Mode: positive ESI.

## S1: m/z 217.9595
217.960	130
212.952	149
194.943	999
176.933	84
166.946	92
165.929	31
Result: Likely inorganic or metal-containing ion. Confidence 0.80. Eluted at 0.8 min.

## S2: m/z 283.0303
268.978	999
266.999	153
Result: Likely inorganic or metal-containing ion. Confidence 0.80. Eluted at 0.8 min.

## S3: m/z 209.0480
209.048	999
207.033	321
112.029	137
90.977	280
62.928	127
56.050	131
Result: Likely siloxane background ion. This scan alone may not settle the call. Confidence 0.93. Eluted at 0.8 min.

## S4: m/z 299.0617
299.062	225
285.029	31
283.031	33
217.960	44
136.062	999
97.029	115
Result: Likely inorganic or metal-containing ion. This scan alone may not settle the call. Confidence 0.78. Eluted at 0.9 min.

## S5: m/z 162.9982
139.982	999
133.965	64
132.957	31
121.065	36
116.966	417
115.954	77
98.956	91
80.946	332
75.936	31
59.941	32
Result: Likely inorganic or metal-containing ion. Confidence 0.80. Eluted at 0.8 min.

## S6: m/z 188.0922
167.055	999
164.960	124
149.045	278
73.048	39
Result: Likely siloxane background ion. Confidence 0.95. Eluted at 1.0 min.

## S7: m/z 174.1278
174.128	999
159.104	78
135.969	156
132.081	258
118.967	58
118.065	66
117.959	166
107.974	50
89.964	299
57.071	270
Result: The ion is C12H16N+. Eluted at 0.8 min.

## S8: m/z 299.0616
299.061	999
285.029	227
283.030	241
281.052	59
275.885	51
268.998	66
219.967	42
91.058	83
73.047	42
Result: Likely metal adduct ion. Confidence 0.52. Eluted at 0.8 min.

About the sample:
Organism or sample type: Oscillatoria acuminata PCC 6304
MS platform: Q Exactive HF
Preparation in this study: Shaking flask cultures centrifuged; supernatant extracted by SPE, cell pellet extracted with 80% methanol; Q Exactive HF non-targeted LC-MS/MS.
Setting: shaking flask culture
Material: culture supernatant
Extract: solid phase extraction
Data set: Non-targeted metabolomics with extracts of 20 cyanobacterial strains - contribution to microbeMASST
